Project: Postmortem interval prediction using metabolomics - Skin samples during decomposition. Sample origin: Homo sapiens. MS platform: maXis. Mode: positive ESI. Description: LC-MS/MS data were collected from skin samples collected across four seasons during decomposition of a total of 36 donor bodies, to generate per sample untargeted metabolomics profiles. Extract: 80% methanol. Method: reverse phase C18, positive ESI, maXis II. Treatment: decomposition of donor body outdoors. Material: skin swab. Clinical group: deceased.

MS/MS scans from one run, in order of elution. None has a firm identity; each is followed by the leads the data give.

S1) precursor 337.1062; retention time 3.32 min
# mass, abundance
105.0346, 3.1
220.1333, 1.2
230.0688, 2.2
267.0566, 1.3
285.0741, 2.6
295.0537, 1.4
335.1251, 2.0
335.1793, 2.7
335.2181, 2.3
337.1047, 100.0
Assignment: Best ion formula, uncertain: C18H18NaO5+. A better scan would help confirm this.

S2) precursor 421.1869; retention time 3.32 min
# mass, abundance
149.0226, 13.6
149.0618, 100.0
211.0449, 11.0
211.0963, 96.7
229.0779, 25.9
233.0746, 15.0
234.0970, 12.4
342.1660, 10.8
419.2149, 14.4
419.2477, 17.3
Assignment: Best ion formula, uncertain: C22H29O8+. This ion alone may not settle the call.

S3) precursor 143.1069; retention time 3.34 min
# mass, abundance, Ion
83.0754, 8.0, 
97.1033, 22.7, 
99.0781, 5.0, 
105.0363, 6.0, 
105.0574, 5.2, 
107.0903, 7.5, 
125.0710, 4.5, 
125.0968, 100.0, C8H13O+ (loss of H2O)
126.0907, 8.5, 
143.1065, 77.7, precursor
Assignment: C8H15O2+; most likely C8H14O2 as [M+H]+. No structure assigned. A better scan would help confirm this. Confidence 0.84.
Chance of each structure for C8H14O2 [M+H]+: CCCC1CCCC(=O)O1 0.16; gamma-Octanolactone, CCCCC1CCC(=O)O1 0.12; 3,6,6-trimethyloxan-2-one, CC1CCC(C)(C)OC1=O 0.03; other 0.69

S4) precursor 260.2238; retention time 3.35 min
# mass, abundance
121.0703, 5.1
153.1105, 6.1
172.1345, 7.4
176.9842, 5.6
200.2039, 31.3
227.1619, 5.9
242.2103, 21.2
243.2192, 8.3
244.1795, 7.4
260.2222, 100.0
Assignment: Best ion formula, uncertain: C14H30NO3+. A better scan would help confirm this.

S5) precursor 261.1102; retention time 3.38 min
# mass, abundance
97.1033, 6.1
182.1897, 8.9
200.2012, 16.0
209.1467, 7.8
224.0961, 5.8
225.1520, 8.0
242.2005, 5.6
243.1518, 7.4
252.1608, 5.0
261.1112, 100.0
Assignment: Best ion formula, uncertain: C13H18NaO4+. This ion alone may not settle the call.

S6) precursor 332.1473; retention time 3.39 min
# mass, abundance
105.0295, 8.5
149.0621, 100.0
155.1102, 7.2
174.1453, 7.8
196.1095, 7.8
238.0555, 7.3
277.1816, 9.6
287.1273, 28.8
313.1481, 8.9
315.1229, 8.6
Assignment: Composition C18H22NO5+; not identified further. A better scan would help confirm this. Some main peaks are unassigned, so the spectrum may be mixed.

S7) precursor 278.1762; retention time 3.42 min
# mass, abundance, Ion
120.0849, 9.9, 
132.0890, 8.2, 
149.0990, 8.3, 
177.0540, 7.8, C10H9O3+
227.1715, 9.4, 
232.1688, 90.0, C15H22NO+ (loss of CH2O2)
233.1829, 21.4, 
243.1611, 9.4, 
261.1108, 9.9, 
278.1763, 100.0, precursor
Assignment: Best ion formula, uncertain: C16H24NO3+. Confidence 0.63.

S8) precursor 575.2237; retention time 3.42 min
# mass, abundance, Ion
233.0699, 8.8, 
261.1060, 6.4, 
337.0711, 4.4, 
337.1036, 15.8, 
351.1710, 3.8, 
365.0745, 7.8, 
365.1359, 100.0, 
366.1406, 17.6, 
367.1211, 5.4, C21H19O6+
367.1558, 6.3, 
Assignment: C31H36NaO9+; most likely C31H36O9 as [M+Na]+. No structure assigned. A better scan would help confirm this. Confidence 0.74.

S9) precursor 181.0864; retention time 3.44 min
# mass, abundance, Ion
105.0344, 100.0, C7H5O+ (loss of C3H8O2)
106.0328, 12.2, 
110.0256, 6.3, 
119.0883, 9.4, 
123.0117, 9.0, 
123.0445, 17.7, C7H7O2+ (loss of C3H6O)
142.0855, 2.9, 
163.0719, 34.4, 
174.0737, 2.9, 
181.0901, 45.8, 
Assignment: C10H13O3+; most likely C10H12O3 as [M+H]+. No structure assigned. A better scan would help confirm this. Confidence 0.92.
Chance of each structure for C10H12O3 [M+H]+: 3-hydroxypropyl benzoate, O=C(OCCCO)c1ccccc1 0.39; 2-hydroxypropyl benzoate, CC(O)COC(=O)c1ccccc1 0.15; other 0.46

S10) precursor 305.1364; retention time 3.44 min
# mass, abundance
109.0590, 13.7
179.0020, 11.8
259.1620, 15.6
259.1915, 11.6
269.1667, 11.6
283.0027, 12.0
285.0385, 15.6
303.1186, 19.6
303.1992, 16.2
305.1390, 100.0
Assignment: Best ion formula, uncertain: C15H22NaO5+. This ion alone may not settle the call.

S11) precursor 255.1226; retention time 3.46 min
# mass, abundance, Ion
100.0675, 6.7, 
105.0281, 9.2, 
121.0244, 6.4, 
149.0599, 100.0, C9H9O2+
169.0611, 6.5, 
169.0833, 6.4, 
179.0328, 9.0, 
179.0734, 16.3, 
213.0996, 6.6, 
255.1210, 8.3, precursor
Assignment: Best ion formula, uncertain: C13H19O5+. A better scan would help confirm this. Confidence 0.80.

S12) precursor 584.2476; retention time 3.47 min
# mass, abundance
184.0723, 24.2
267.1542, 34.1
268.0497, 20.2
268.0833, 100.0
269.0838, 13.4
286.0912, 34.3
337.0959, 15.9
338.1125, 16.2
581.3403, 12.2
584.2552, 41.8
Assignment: Best ion formula, uncertain: C30H35N5NaO6+. Confidence 0.58.

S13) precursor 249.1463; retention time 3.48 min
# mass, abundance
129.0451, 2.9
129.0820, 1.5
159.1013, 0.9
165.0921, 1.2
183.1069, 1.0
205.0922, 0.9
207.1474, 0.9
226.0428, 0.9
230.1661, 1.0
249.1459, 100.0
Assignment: Best ion formula, uncertain: C15H21O3+. A better scan would help confirm this.

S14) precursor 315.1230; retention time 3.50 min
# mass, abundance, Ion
95.0871, 4.7, C7H11+
105.0331, 16.9, C7H5O+ benzoyl
107.0479, 25.9, C7H7O+ (piece *C(=O)c1ccccc1)
133.0651, 3.3, 
149.0590, 100.0, C9H9O2+ (piece *CCOC(=O)c1ccccc1)
150.0664, 9.5, 
187.1110, 8.8, C13H15O+
211.0969, 3.9, 
281.1548, 5.9, 
313.2507, 3.2, 
Assignment: Likely Diethylene glycol dibenzoate, O=C(OCCOCCOC(=O)c1ccccc1)c1ccccc1 (C18H18O5, [M+H]+). Class: Benzene and substituted derivatives. Confidence 0.87.
Chance of each structure for C18H18O5 [M+H]+: Diethylene glycol dibenzoate, O=C(OCCOCCOC(=O)c1ccccc1)c1ccccc1 0.87; other 0.13

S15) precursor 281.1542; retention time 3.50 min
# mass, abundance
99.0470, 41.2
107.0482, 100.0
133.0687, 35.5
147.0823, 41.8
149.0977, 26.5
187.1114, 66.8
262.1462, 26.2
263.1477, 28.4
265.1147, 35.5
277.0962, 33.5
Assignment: Candidate ion formulas, none certain: C19H21O2+ (score 0.08, explains 27%). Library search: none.

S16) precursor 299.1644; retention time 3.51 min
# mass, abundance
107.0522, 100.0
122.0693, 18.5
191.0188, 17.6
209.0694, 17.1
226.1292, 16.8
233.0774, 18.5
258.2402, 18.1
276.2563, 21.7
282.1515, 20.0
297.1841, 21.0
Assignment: Best ion formula, uncertain: C19H23O3+. A better scan would help confirm this. Some main peaks are unassigned, so the spectrum may be mixed.

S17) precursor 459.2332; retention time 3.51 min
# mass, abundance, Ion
233.0426, 13.1, C12H9O5+
233.0808, 100.0, C13H13O4+
234.0777, 18.2, 
249.1103, 11.8, C14H17O4+
249.1462, 72.7, C15H21O3+
250.1385, 15.9, 
289.1464, 14.9, C17H21O4+
327.2089, 12.8, C25H27+
457.1794, 14.6, 
457.2116, 17.5, 
Assignment: Best ion formula, uncertain: C26H35O7+. A better scan would help confirm this. Confidence 0.78.

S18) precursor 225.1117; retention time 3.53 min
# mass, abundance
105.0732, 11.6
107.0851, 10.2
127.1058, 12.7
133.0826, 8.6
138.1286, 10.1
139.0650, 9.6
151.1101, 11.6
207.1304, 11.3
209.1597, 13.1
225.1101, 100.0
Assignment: Best ion formula, uncertain: C12H17O4+.

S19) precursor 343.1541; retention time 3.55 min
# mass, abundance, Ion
105.0332, 13.3, C7H5O+
113.0900, 4.2, 
137.0999, 7.7, 
155.1080, 21.4, C9H15O2+
163.0318, 5.2, 
163.0766, 100.0, C10H11O2+
164.0802, 17.7, 
191.1460, 4.3, 
289.1866, 7.8, 
341.1884, 7.1, 
Assignment: [M+H]+ of C20H22O5; best candidate, uncertain: Di(propylene glycol) dibenzoate, CC(COCC(C)OC(=O)c1ccccc1)OC(=O)c1ccccc1. Confidence 0.60.
Chance of each structure for C20H22O5 [M+H]+: Di(propylene glycol) dibenzoate, CC(COCC(C)OC(=O)c1ccccc1)OC(=O)c1ccccc1 0.60; 2-(2-benzoyloxypropoxy)propyl benzoate, CC(COC(=O)c1ccccc1)OCC(C)OC(=O)c1ccccc1 0.03; other 0.37

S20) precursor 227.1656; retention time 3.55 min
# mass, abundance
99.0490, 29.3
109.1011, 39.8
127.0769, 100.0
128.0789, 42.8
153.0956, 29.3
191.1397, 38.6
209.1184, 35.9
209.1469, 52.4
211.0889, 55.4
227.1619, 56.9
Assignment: Best ion formula, uncertain: C13H23O3+. A better scan would help confirm this. Some main peaks are unassigned, so the spectrum may be mixed.

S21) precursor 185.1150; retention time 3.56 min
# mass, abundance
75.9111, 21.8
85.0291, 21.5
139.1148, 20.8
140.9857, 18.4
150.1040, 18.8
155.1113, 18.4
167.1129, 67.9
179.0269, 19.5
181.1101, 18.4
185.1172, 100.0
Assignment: Composition C10H17O3+; not identified further. A better scan would help confirm this.

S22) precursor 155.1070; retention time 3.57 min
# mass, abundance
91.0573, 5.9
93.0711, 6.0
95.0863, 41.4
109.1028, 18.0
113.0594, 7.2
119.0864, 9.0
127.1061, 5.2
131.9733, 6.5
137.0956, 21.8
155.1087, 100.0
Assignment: Losses from the precursor: 2 H2O to 119.0864, C3H6 to 113.0594, CH2O2 to 109.1028, C2H4O2 to 95.0863. Candidate ion formulas, none certain: C9H15O2+ (score 0.93, explains 55%). If C9H15O2+: main product ions: 137.0956 C9H13O+, 119.0864 C9H11+, 113.0594 C6H9O2+, 109.1028 C8H13+, 95.0863 C7H11+, 93.0711 C7H9+. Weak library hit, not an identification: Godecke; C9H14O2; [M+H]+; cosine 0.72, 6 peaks.

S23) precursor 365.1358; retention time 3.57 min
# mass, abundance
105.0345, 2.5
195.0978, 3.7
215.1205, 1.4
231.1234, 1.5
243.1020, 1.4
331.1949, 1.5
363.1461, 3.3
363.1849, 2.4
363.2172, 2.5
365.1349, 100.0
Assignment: Best ion formula, uncertain: C20H22NaO5+. This ion alone may not settle the call.

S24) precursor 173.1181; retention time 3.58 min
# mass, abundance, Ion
93.0729, 34.5, 
95.0868, 100.0, C7H11+ (loss of C2H6O3)
96.0899, 11.5, 
99.0455, 12.5, C5H7O2+ (loss of C4H10O)
101.0574, 9.4, 
109.1039, 22.4, 
113.0979, 49.8, C7H13O+ (loss of C2H4O2)
137.0974, 78.9, C9H13O+ (loss of 2 H2O)
155.1037, 48.2, 
173.1158, 23.1, precursor
Assignment: C9H17O3+; most likely C9H16O3 as [M+H]+. No structure assigned. A better scan would help confirm this. Confidence 0.73.

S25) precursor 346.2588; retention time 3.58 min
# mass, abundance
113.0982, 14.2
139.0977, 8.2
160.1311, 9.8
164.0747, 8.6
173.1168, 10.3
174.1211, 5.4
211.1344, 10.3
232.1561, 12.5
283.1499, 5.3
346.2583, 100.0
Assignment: Best ion formula, uncertain: C18H36NO5+. A better scan would help confirm this.

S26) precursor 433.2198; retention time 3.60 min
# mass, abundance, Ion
107.0339, 17.2, C3H7O4+
107.0483, 26.8, C7H7O+
173.0553, 11.5, 
185.0565, 10.8, 
187.1058, 13.4, 
307.1718, 100.0, C21H23O2+
308.1733, 27.3, 
349.1772, 26.6, C23H25O3+ (loss of CH8O4)
361.1812, 16.8, C24H25O3+ (loss of H8O4)
379.2029, 9.9, 
Assignment: C24H33O7+; most likely C24H32O7 as [M+H]+. No structure assigned. A better scan would help confirm this. Confidence 0.92.

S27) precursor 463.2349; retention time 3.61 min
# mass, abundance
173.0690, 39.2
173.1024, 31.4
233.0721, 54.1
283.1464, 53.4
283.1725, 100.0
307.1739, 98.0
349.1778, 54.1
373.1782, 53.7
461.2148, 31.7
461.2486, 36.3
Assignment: Best ion formula, uncertain: C25H35O8+. A better scan would help confirm this.

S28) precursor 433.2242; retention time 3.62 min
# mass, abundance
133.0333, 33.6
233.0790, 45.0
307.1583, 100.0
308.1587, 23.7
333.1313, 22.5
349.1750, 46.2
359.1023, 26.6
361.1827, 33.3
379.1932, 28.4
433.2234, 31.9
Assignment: Composition C24H33O7+; not identified further. A better scan would help confirm this. Some main peaks are unassigned, so the spectrum may be mixed.

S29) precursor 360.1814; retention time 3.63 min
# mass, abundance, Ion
114.0510, 7.9, 
115.0828, 8.8, 
163.0406, 10.3, C9H7O3+
163.0750, 100.0, C10H11O2+
173.1265, 8.2, 
175.1252, 7.6, 
242.1606, 8.7, 
256.1492, 14.3, 
343.1866, 11.0, 
358.1444, 8.6, 
Assignment: Best ion formula, uncertain: C20H26NO5+. A better scan would help confirm this. Confidence 0.82.

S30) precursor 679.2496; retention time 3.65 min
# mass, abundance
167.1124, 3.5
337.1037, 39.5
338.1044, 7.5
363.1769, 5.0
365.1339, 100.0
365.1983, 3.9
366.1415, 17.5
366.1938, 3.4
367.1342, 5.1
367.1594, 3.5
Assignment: Best ion formula, uncertain: C35H35N8O5S+. A better scan would help confirm this. Confidence 0.65.
Chance of each structure for C35H34N8O5S [M+H]+: [C-]#[N+]C(=Cc1cc2c(s1)-c1ccc(N(C)CCOC(=O)NCc3ccc(COc4nc(N)nc5nc[nH]c45)cc3)cc1C2(C)C)C(=O)OC 0.18; COC(=O)C(C#N)=Cc1cc2c(s1)-c1ccc(N(C)CCOC(=O)NCc3ccc(COc4nc(N)nc5nc[nH]c45)cc3)cc1C2(C)C 0.10; other 0.72

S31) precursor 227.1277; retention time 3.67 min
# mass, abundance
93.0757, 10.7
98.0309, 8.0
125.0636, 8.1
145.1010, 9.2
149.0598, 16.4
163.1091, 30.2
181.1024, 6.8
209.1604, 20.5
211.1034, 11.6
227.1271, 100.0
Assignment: Composition C12H19O4+; not identified further. A better scan would help confirm this.

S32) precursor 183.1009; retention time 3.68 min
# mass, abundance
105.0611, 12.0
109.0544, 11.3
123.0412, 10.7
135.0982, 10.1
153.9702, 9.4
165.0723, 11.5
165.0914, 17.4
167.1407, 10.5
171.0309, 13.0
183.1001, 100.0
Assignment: Best ion formula, uncertain: C10H15O3+.

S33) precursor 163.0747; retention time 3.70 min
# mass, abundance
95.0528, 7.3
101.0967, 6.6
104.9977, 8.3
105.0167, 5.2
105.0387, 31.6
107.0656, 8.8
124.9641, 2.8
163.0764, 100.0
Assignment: Composition C10H11O2+; not identified further. A better scan would help confirm this.

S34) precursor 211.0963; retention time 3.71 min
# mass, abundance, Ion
105.0341, 24.0, C7H5O+ benzoyl
135.0780, 2.8, 
149.0133, 3.0, 
149.0607, 100.0, C9H9O2+ (piece *CCOC(=O)c1ccccc1)
150.0666, 6.6, 
175.1093, 2.1, 
175.1436, 2.3, 
193.0911, 3.1, 
193.1180, 5.0, 
211.0950, 10.9, precursor
Assignment: Likely 2-(2-Hydroxyethoxy)ethyl benzoate, O=C(OCCOCCO)c1ccccc1 (C11H14O4, [M+H]+). Confidence 0.73.
Chance of each structure for C11H14O4 [M+H]+: 2-(2-Hydroxyethoxy)ethyl benzoate, O=C(OCCOCCO)c1ccccc1 0.73; other 0.27
